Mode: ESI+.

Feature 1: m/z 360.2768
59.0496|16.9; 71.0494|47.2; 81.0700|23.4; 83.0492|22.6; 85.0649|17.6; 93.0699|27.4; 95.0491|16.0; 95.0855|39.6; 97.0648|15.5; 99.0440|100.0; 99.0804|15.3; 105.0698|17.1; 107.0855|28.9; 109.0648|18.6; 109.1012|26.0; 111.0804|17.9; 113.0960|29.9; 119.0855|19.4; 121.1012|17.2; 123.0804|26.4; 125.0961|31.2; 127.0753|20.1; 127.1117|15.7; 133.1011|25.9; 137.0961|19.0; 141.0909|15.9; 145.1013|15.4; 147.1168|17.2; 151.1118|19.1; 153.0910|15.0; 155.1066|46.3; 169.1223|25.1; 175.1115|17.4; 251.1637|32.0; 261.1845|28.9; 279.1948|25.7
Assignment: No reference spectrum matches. Candidate ion formulas, none certain: C19H38NO5+ (95% of fragment height). By mass alone: 147.1168 C11H15+, 145.1013 C11H13+, 133.1011 C10H13+, 119.0855 C9H11+, 109.1012 C8H13+, 107.0855 C8H11+, 105.0698 C8H9+, 95.0855 C7H11+, 93.0699 C7H9+, 81.0700 C6H9+, 59.0496 C3H7O+. Elutes at 3.0 min.

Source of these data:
Organism or sample type: Homo sapiens
MS platform: Q Exactive
Method: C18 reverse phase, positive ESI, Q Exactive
Time: day 8
Material: oral cavity swab
Extract: ethanol-water (9:1)
Repository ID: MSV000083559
